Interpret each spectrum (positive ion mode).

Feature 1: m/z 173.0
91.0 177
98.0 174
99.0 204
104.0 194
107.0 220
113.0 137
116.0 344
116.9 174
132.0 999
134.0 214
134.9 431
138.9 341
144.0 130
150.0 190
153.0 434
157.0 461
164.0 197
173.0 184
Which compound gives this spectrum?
Reads as inorganic or metal-containing ion. It comes off at 3.3 min.

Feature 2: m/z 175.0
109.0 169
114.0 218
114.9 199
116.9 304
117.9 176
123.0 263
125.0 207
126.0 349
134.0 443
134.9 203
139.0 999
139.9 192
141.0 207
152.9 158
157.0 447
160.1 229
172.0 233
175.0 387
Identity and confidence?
Reads as inorganic or metal-containing ion. It comes off at 3.8 min.

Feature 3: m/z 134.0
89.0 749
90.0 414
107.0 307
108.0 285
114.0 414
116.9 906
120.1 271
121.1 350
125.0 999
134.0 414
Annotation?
Reads as inorganic or metal-containing ion. It comes off at 3.8 min.

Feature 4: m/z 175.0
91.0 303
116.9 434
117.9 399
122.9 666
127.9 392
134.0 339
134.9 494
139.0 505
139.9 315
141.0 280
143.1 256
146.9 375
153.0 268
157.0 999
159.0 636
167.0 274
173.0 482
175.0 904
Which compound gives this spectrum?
Reads as inorganic or metal-containing ion. It comes off at 3.9 min.

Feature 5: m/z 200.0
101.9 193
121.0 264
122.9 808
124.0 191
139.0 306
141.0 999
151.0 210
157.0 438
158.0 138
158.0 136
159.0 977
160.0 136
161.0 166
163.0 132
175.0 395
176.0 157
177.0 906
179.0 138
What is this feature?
Reads as inorganic or metal-containing ion. It comes off at 3.9 min.

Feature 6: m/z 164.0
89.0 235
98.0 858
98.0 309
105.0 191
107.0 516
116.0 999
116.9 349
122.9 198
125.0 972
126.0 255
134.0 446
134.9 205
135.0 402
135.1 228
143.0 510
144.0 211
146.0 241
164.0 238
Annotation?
Reads as inorganic or metal-containing ion. It comes off at 3.9 min.

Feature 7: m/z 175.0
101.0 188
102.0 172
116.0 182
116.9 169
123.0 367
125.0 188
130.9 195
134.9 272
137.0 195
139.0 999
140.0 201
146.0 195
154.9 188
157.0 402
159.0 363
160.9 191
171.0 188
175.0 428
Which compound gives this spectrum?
Reads as inorganic or metal-containing ion. It comes off at 3.9 min.

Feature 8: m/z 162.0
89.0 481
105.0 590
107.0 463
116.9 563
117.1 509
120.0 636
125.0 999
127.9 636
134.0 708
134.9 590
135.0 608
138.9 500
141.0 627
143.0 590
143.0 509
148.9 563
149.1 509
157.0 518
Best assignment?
Reads as inorganic or metal-containing ion. It comes off at 4.0 min.

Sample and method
Organism or sample type: Homo sapiens
Mass spectrometer: maXis
Preparation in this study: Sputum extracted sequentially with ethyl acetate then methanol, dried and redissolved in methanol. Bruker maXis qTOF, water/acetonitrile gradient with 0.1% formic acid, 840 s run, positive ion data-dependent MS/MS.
Material: sputum
Method: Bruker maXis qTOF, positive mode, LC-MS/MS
Extract: ethyl acetate then methanol
Clinical group: cystic fibrosis
Study: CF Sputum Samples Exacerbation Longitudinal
Keywords: cystic fibrosis, sputum
Accession: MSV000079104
